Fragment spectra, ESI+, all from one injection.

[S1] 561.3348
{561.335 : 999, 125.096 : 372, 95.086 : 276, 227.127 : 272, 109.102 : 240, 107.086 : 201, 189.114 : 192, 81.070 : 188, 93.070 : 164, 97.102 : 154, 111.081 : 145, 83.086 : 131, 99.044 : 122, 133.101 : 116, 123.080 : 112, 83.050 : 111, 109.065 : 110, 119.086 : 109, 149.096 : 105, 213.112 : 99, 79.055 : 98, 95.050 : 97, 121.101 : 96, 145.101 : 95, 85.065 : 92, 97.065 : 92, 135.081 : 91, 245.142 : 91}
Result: Tentative formulas, best first: C31H49N2O5S+, score 0.50. Assuming C31H49N2O5S+: fragment formulas: 227.127 C12H19O4+, 213.112 C11H17O4+, 145.101 C11H13+, 119.086 C9H11+, 111.081 C7H11O+, 109.102 C8H13+, 109.065 C7H9O+, 107.086 C8H11+, 99.044 C5H7O2+, 97.102 C7H13+, 97.065 C6H9O+, 95.086 C7H11+, 95.050 C6H7O+, 93.070 C7H9+, 85.065 C5H9O+, 83.086 C6H11+, 83.050 C5H7O+, 81.070 C6H9+, 79.055 C6H7+. Observed at 5.1 min.

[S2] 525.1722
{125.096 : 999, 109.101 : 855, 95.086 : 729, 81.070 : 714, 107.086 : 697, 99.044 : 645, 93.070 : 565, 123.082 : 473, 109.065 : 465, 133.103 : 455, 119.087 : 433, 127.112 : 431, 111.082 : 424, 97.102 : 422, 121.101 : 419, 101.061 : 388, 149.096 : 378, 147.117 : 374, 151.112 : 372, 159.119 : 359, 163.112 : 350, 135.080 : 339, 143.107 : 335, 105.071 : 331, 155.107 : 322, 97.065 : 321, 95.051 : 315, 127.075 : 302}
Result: Small ions: 163.112 C11H15O+, 155.107 C9H15O2+, 151.112 C10H15O+, 147.117 C11H15+, 143.107 C8H15O2+, 127.112 C8H15O+, 127.075 C7H11O2+, 109.101 C8H13+, 109.065 C7H9O+, 107.086 C8H11+, 99.044 C5H7O2+, 97.102 C7H13+, 97.065 C6H9O+, 95.086 C7H11+, 93.070 C7H9+, 81.070 C6H9+. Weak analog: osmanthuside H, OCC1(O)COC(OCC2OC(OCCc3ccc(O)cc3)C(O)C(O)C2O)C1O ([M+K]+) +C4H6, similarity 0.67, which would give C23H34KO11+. Observed at 5.1 min.

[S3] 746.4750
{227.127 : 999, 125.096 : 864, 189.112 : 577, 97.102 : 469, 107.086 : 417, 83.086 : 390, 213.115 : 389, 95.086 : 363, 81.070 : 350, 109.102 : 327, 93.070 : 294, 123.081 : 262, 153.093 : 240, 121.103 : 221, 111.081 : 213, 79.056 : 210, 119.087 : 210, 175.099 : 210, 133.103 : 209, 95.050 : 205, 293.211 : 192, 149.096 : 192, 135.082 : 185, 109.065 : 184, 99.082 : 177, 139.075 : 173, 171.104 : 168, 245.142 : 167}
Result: Small ions: 111.081 C7H11O+, 109.102 C8H13+, 109.065 C7H9O+, 107.086 C8H11+, 97.102 C7H13+, 95.086 C7H11+, 95.050 C6H7O+, 93.070 C7H9+, 83.086 C6H11+, 81.070 C6H9+. Observed at 5.1 min.

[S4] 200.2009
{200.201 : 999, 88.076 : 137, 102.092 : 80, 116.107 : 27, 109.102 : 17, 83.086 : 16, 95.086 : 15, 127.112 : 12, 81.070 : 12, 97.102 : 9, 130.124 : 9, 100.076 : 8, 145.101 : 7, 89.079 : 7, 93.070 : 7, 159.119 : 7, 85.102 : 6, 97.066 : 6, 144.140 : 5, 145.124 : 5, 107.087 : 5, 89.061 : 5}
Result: [M+H]+ of C12H25NO; probably Dodecanamide, CCCCCCCCCCCC(N)=O or a near isomer. Observed at 5.1 min.
Possible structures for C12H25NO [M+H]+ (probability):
74% Dodecanamide, CCCCCCCCCCCC(N)=O
26% none of these
Assigned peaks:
81.070: C6H9+
83.086: C6H11+
88.076: C4H10NO+
93.070: C7H9+
95.086: C7H11+
97.102: C7H13+
100.076: C5H10NO+
102.092: C5H12NO+ (loss of C7H14)
109.102: C8H13+ (loss of C4H13NO)
116.107: C6H14NO+ (loss of C6H12)
127.112: C8H15O+ (loss of C4H11N)
200.201: precursor

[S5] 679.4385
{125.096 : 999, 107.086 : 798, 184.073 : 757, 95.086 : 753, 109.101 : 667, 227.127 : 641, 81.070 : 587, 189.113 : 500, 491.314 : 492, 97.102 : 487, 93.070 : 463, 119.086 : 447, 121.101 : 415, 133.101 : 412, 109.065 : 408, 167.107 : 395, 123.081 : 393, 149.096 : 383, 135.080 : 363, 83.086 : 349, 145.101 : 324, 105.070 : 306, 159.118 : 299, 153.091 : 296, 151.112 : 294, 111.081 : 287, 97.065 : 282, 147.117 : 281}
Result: Small ions: 151.112 C10H15O+, 147.117 C11H15+, 145.101 C11H13+, 119.086 C9H11+, 111.081 C7H11O+, 109.101 C8H13+, 109.065 C7H9O+, 107.086 C8H11+, 105.070 C8H9+, 97.102 C7H13+, 97.065 C6H9O+, 95.086 C7H11+, 93.070 C7H9+, 83.086 C6H11+, 81.070 C6H9+. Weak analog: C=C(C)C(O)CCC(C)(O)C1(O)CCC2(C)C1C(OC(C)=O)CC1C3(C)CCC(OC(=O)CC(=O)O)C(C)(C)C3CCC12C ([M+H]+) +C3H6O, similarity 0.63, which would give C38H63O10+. Observed at 5.1 min.

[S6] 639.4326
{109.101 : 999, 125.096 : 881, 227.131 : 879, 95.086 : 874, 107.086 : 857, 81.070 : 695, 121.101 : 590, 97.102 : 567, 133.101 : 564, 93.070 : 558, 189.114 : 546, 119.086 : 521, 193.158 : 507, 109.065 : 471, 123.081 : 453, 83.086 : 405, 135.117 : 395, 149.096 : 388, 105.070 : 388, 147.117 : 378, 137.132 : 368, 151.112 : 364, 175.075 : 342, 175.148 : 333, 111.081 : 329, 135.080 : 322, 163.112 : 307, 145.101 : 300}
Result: Small ions: 163.112 C11H15O+, 151.112 C10H15O+, 147.117 C11H15+, 145.101 C11H13+, 137.132 C10H17+, 135.117 C10H15+, 119.086 C9H11+, 111.081 C7H11O+, 109.101 C8H13+, 109.065 C7H9O+, 107.086 C8H11+, 105.070 C8H9+, 97.102 C7H13+, 95.086 C7H11+, 93.070 C7H9+, 83.086 C6H11+, 81.070 C6H9+. Tentative formulas, best first: C33H59N4O8+, score 0.39; C31H64N2O9P+, score 0.14. Observed at 5.2 min.

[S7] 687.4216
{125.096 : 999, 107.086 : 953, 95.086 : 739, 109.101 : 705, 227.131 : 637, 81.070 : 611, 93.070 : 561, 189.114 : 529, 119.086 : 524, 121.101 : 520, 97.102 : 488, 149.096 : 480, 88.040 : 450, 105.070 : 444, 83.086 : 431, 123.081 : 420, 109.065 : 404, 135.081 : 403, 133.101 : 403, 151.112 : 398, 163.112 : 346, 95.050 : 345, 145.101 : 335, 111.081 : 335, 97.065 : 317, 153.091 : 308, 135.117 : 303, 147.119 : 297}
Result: Small ions: 163.112 C11H15O+, 151.112 C10H15O+, 145.101 C11H13+, 135.117 C10H15+, 119.086 C9H11+, 111.081 C7H11O+, 109.101 C8H13+, 109.065 C7H9O+, 107.086 C8H11+, 105.070 C8H9+, 97.102 C7H13+, 97.065 C6H9O+, 95.086 C7H11+, 95.050 C6H7O+, 93.070 C7H9+, 88.040 C3H6NO2+, 83.086 C6H11+, 81.070 C6H9+. Tentative formulas, best first: C38H59N2O9+, score 0.12. Observed at 5.2 min.

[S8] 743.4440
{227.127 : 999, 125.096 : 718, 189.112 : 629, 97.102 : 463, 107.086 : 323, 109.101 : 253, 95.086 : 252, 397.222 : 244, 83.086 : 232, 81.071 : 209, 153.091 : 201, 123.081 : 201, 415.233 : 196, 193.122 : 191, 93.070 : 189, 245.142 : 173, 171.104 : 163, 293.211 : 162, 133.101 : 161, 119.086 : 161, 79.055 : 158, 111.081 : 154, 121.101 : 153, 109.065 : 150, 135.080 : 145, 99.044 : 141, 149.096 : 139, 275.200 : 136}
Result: Small ions: 119.086 C9H11+, 111.081 C7H11O+, 109.101 C8H13+, 109.065 C7H9O+, 107.086 C8H11+, 99.044 C5H7O2+, 97.102 C7H13+, 95.086 C7H11+, 93.070 C7H9+, 83.086 C6H11+, 79.055 C6H7+. Observed at 5.2 min.

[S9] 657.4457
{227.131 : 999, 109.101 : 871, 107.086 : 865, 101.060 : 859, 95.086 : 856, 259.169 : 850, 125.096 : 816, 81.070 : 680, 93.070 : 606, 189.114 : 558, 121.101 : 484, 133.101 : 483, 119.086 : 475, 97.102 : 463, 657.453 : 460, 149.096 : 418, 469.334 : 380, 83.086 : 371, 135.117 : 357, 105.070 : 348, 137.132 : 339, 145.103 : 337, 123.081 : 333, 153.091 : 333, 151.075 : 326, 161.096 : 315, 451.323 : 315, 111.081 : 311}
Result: Small ions: 137.132 C10H17+, 135.117 C10H15+, 119.086 C9H11+, 111.081 C7H11O+, 109.101 C8H13+, 107.086 C8H11+, 105.070 C8H9+, 101.060 C5H9O2+, 97.102 C7H13+, 95.086 C7H11+, 93.070 C7H9+, 83.086 C6H11+, 81.070 C6H9+. Tentative formulas, best first: C38H61N2O7+, score 0.19. Observed at 5.2 min.

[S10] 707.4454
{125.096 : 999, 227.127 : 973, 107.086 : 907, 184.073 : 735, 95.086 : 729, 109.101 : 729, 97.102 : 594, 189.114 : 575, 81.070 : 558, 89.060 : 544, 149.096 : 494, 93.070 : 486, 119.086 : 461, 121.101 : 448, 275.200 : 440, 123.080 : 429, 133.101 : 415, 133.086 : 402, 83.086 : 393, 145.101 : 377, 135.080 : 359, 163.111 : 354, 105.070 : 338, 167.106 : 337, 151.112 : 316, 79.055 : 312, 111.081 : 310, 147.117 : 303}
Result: Small ions: 151.112 C10H15O+, 147.117 C11H15+, 145.101 C11H13+, 119.086 C9H11+, 111.081 C7H11O+, 109.101 C8H13+, 107.086 C8H11+, 105.070 C8H9+, 97.102 C7H13+, 95.086 C7H11+, 93.070 C7H9+, 89.060 C4H9O2+, 83.086 C6H11+, 81.070 C6H9+, 79.055 C6H7+. Observed at 5.2 min.

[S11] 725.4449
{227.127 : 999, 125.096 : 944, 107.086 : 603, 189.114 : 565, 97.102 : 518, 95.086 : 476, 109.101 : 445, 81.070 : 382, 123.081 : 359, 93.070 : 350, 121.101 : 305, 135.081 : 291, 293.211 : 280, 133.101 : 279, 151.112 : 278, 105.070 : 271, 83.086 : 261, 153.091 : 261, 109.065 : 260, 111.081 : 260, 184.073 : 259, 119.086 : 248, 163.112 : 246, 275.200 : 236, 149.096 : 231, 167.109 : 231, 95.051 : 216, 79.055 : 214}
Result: Best ion formula, uncertain: C34H70KO13+. Another ion of the same compound would help confirm this. Observed at 5.2 min.
Assigned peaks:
79.055: C6H7+
81.070: C6H9+
83.086: C6H11+
93.070: C7H9+
95.086: C7H11+
97.102: C7H13+
105.070: C8H9+
107.086: C8H11+
109.065: C7H9O+
109.101: C8H13+
111.081: C7H11O+
119.086: C9H11+
151.112: C10H15O+
163.112: C11H15O+
184.073: C9H12O4+•
227.127: C12H19O4+
275.200: C18H27O2+
293.211: C18H29O3+

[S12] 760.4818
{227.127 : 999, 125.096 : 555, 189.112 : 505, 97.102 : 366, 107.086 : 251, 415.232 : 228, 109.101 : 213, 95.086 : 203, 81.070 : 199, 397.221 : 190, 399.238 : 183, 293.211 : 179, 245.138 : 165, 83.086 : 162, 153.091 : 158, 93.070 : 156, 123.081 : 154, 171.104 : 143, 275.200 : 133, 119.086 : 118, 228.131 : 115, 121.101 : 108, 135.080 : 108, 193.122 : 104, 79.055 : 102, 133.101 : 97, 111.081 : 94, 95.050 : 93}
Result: Likely formula C39H66O13 ([M+NH4]+, ion C39H70NO13+). A better scan would help confirm this. Observed at 5.2 min.
Assigned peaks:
79.055: C6H7+
81.070: C6H9+
83.086: C6H11+
93.070: C7H9+
95.050: C6H7O+
95.086: C7H11+
97.102: C7H13+
107.086: C8H11+
109.101: C8H13+
111.081: C7H11O+
119.086: C9H11+
171.104: C12H13N+•
189.112: C9H17O4+
193.122: C12H17O2+
227.127: C12H19O4+
245.138: C12H21O5+
275.200: C18H27O2+
293.211: C18H29O3+
397.221: C21H33O7+
399.238: C21H35O7+
415.232: C21H35O8+

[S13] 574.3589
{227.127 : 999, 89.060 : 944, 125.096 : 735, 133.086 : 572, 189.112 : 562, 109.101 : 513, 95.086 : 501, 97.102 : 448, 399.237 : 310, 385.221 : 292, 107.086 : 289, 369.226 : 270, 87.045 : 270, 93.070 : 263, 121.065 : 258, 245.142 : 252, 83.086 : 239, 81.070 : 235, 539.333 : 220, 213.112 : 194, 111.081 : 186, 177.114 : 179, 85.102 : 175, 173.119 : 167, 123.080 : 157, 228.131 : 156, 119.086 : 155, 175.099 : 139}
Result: Tentative formulas, best first: C29H52NO10+, score 0.52. Assuming C29H52NO10+: fragments: 399.237 C21H35O7+, 385.221 C20H33O7+, 369.226 C20H33O6+, 227.127 C12H19O4+, 213.112 C11H17O4+, 189.112 C9H17O4+, 121.065 C8H9O+, 119.086 C9H11+, 111.081 C7H11O+, 109.101 C8H13+, 107.086 C8H11+, 97.102 C7H13+, 95.086 C7H11+, 93.070 C7H9+, 89.060 C4H9O2+, 87.045 C4H7O2+, 85.102 C6H13+, 83.086 C6H11+, 81.070 C6H9+. Observed at 5.2 min.

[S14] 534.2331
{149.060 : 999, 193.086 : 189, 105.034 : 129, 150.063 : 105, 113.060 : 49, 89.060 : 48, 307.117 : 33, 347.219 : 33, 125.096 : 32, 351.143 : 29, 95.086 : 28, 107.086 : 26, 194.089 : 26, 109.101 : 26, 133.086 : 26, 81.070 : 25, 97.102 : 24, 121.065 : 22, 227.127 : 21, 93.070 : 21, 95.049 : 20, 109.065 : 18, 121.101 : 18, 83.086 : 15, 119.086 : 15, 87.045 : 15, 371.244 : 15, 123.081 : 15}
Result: Best ion formula, uncertain: C27H36NO10+. Observed at 5.2 min.
Possible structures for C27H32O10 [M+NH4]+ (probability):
14% O=C(CCCC(=O)OCCOCCOC(=O)c1ccccc1)OCCOCCOC(=O)c1ccccc1 (in silico)
86% none of these
Assigned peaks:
89.060: C4H9O2+
105.034: C7H5O+
113.060: C6H9O2+
149.060: C9H9O2+
193.086: C11H13O3+

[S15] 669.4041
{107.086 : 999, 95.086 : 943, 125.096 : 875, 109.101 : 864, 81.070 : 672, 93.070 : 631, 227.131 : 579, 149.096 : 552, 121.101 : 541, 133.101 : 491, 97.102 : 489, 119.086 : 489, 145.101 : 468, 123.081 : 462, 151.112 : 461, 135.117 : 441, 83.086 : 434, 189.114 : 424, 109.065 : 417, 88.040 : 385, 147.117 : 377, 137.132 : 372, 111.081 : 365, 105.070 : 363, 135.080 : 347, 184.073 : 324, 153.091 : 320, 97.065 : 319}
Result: Small ions: 151.112 C10H15O+, 147.117 C11H15+, 145.101 C11H13+, 137.132 C10H17+, 135.117 C10H15+, 119.086 C9H11+, 111.081 C7H11O+, 109.101 C8H13+, 109.065 C7H9O+, 107.086 C8H11+, 105.070 C8H9+, 97.102 C7H13+, 97.065 C6H9O+, 95.086 C7H11+, 93.070 C7H9+, 88.040 C3H6NO2+, 83.086 C6H11+, 81.070 C6H9+. Observed at 5.2 min.

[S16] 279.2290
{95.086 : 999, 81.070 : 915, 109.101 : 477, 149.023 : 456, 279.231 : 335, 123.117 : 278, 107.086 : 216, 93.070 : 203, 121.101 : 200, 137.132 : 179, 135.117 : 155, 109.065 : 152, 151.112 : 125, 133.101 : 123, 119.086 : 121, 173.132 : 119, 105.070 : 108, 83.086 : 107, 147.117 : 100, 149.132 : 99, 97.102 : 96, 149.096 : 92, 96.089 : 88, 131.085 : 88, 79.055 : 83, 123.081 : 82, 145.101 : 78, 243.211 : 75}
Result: Small ions: 97.102 C7H13+, 83.086 C6H11+, 79.055 C6H7+. Tentative formulas, best first: C16H32NaO2+, score 0.09. Observed at 5.2 min.

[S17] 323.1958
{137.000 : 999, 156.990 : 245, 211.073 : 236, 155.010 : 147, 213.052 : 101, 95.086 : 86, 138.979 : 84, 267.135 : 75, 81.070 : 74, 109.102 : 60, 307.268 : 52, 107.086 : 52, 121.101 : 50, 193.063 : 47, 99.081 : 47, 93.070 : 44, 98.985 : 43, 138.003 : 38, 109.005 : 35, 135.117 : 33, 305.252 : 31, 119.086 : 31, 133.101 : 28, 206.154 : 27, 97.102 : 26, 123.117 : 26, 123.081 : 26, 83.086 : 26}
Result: Small ions: 109.102 C8H13+, 107.086 C8H11+, 95.086 C7H11+, 81.070 C6H9+. Observed at 5.2 min.

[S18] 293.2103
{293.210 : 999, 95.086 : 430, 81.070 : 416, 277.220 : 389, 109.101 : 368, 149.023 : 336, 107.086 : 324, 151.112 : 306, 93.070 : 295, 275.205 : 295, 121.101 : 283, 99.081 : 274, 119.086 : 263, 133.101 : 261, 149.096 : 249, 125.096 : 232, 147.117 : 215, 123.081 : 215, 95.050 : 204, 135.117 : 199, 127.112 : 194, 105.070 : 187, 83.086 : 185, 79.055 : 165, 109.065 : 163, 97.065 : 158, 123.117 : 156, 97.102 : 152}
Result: Best ion formula, uncertain: C18H29O3+. Observed at 5.2 min.
Assigned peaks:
79.055: C6H7+
81.070: C6H9+
83.086: C6H11+
93.070: C7H9+
95.050: C6H7O+
95.086: C7H11+
97.065: C6H9O+
97.102: C7H13+
99.081: C6H11O+
105.070: C8H9+
107.086: C8H11+
109.065: C7H9O+
109.101: C8H13+
119.086: C9H11+
123.117: C9H15+
127.112: C8H15O+
135.117: C10H15+
147.117: C11H15+
151.112: C10H15O+
293.210: precursor

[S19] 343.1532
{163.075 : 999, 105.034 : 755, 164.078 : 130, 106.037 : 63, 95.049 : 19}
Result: Tentatively Di(propylene glycol) dibenzoate, CC(COCC(C)OC(=O)c1ccccc1)OC(=O)c1ccccc1 (C20H22O5, [M+H]+). Likely class: Benzene and substituted derivatives. Observed at 5.3 min.
Possible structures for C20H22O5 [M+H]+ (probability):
61% Di(propylene glycol) dibenzoate, CC(COCC(C)OC(=O)c1ccccc1)OC(=O)c1ccccc1
11% 2-(2-benzoyloxypropoxy)propyl benzoate, CC(COC(=O)c1ccccc1)OCC(C)OC(=O)c1ccccc1
10% 3-(3-benzoyloxypropoxy)propyl benzoate, O=C(OCCCOCCCOC(=O)c1ccccc1)c1ccccc1
9% 2-(1-benzoyloxypropan-2-yloxy)propyl benzoate, CC(COC(=O)c1ccccc1)OC(C)COC(=O)c1ccccc1
9% none of these
Assigned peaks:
105.034: C7H5O+
163.075: C10H11O2+

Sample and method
Study organism: Bike
Mass spectrometer: Q Exactive
Study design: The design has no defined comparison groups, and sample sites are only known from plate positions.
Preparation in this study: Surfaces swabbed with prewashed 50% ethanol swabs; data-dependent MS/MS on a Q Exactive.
Setting: bike and helmet surfaces
Extract: 50% ethanol swab
Material: swab of bike, helmet or lock surface
Study: Wide MS Course Human Habitat Group 1
Accession: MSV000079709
